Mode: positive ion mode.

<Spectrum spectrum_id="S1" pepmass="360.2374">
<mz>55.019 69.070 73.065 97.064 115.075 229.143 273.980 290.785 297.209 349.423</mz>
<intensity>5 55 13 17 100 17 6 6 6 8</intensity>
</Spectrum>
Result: Best ion formula, uncertain: C18H34NO6+. Confidence 0.67. It comes off at 6.7 min.
Ranked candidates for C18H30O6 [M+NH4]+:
- 1,8,15-trioxacyclohenicosane-2,9,16-trione, O=C1CCCCCOC(=O)CCCCCOC(=O)CCCCCO1 (0.19)
- CC1CCCC(=O)OC(C)CCCC(=O)OC(C)CCCC(=O)O1 (0.12)
- something else (0.69)
Peaks:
- 69.070 C5H9+
- 73.065 C4H9O+
- 97.064 C6H9O+
- 115.075 C6H11O2+
- 229.143 C12H21O4+

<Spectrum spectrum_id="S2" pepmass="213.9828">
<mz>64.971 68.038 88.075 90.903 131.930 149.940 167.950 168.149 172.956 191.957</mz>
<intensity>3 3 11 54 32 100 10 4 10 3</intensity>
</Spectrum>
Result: Reads as inorganic or metal-containing ion. Confidence 0.80. It comes off at 6.7 min.

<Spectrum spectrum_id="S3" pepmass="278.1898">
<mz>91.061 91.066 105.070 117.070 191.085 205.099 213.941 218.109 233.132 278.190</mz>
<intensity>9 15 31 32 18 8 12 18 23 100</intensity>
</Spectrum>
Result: Precursor loses C2H7N to 233.132. Tentative formulas, best first: C20H24N+, score 0.92. The first would be C20H23N as [M+H]+. If C20H24N+: fragments: 233.132 C18H17+, 191.085 C15H11+, 117.070 C9H9+, 105.070 C8H9+. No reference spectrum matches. It comes off at 6.0 min.

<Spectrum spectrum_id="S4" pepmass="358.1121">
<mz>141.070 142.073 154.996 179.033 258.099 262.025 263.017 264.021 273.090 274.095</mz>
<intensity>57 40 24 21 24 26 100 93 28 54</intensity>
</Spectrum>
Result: By mass alone: 141.070 C11H9+. Formula: undetermined. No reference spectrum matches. It comes off at 4.4 min.

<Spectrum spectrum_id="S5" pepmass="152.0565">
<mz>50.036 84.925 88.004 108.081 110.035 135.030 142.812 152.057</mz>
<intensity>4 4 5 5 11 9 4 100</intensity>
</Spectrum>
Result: Ion formula C5H6N5O+; adduct and structure open. It comes off at 8.9 min.

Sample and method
Mass spectrometer: Q Exactive
Run type: blank
Study: BAAT knockout mouse metabolome
Repository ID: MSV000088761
